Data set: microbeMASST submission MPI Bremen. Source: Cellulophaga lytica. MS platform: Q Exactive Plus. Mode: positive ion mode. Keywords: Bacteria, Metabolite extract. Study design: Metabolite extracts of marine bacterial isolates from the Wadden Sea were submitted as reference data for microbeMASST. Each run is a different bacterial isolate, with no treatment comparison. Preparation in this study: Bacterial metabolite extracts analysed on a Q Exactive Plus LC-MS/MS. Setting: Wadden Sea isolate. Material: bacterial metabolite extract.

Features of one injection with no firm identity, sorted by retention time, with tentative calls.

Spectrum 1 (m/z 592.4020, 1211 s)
**Strong [>40%]** 89.060 [C4H9O2+] / 133.086 [C6H13O3+] / 277.215 [C18H29O2+] / 334.239
**Medium [10-40%]** 57.070 [C4H9+] / 233.189 [C16H25O+] / 165.090 [C10H13O2+] / 87.044 [C4H7O2+] / 184.073 [C9H12O4+•] / 121.064 [C8H9O+]
Annotation: Best ion formula, uncertain: C30H58NO10+.

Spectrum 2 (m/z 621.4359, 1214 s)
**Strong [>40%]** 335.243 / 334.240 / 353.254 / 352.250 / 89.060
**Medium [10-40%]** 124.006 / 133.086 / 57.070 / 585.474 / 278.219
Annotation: Likely formula C32H58O10 ([M+NH4]+, ion C32H62NO10+). The selected precursor is its M+1 isotope peak.

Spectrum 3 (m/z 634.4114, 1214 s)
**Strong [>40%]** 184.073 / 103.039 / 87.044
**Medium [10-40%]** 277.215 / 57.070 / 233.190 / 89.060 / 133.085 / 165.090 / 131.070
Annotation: Fragments with one fitting formula: 131.070 C6H11O3+, 103.039 C4H7O3+, 89.060 C4H9O2+, 87.044 C4H7O2+.

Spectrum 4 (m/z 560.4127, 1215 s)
**Strong [>40%]** 89.060 / 133.085 / 57.070 [C4H9+]
**Medium [10-40%]** 121.065 [C8H9O+] / 277.215 [C18H29O2+] / 165.090 [C10H13O2+] / 233.189 [C16H25O+] / 278.220 / 234.192 / 87.044 [C4H7O2+]
Annotation: [M+NH4]+ of C30H54O8; best candidate, uncertain: CCOCCOCCOCCOCCOCCOCCOCCOc1ccc(C(C)(C)CC(C)(C)C)cc1. Likely class: Benzene and substituted derivatives.
Possible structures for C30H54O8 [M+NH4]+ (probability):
  CCOCCOCCOCCOCCOCCOCCOCCOc1ccc(C(C)(C)CC(C)(C)C)cc1 54%
  something else 46%

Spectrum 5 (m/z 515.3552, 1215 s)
**Strong [>40%]** 89.060 / 57.070 [C4H9+] / 133.086 / 121.065 [C8H9O+]
**Medium [10-40%]** 233.189 [C16H25O+] / 277.215 [C18H29O2+] / 165.091 [C10H13O2+] / 147.080 [C10H11O+]
**Weak [<10%]** 177.112 / 87.044 [C4H7O2+]
Annotation: [M+H]+ of C28H50O8, probably CC(C)(C)CC(C)(C)c1ccc(OCCOCCOCCOCCOCCOCCOCCO)cc1. Likely class: Benzene and substituted derivatives.
Possible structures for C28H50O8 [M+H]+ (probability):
  CC(C)(C)CC(C)(C)c1ccc(OCCOCCOCCOCCOCCOCCOCCO)cc1 72%
  something else 28%

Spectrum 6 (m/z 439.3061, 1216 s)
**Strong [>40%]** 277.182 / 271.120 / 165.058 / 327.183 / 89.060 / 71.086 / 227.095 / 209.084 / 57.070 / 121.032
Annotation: Fragments with one fitting formula: 89.060 C4H9O2+, 71.086 C5H11+. Tentative formulas, best first: C22H47O6S+, score 0.12.

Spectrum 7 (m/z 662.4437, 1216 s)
**Strong [>40%]** 521.455 [C33H61O4+] / 103.039 [C4H7O3+]
**Medium [10-40%]** 95.086 [C7H11+] / 184.073 [C9H12O4+•] / 81.070 [C6H9+] / 57.070 [C4H9+] / 87.044 [C4H7O2+] / 109.101 [C8H13+] / 69.070 [C5H9+] / 277.215 [C18H29O2+]
Annotation: Likely formula C34H60O11 ([M+NH4]+, ion C34H64NO11+). This scan alone may not settle the call.

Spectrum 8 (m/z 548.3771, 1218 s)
**Strong [>40%]** 89.060 [C4H9O2+] / 133.085 [C6H13O3+] / 277.214
**Medium [10-40%]** 165.090 [C10H13O2+] / 57.070 [C4H9+] / 233.189 [C16H25O+] / 87.044 [C4H7O2+] / 121.065 [C8H9O+] / 81.070 [C6H9+]
**Weak [<10%]** 177.112 [C8H17O4+]
Annotation: Likely formula C28H50O9 ([M+NH4]+, ion C28H54NO9+).
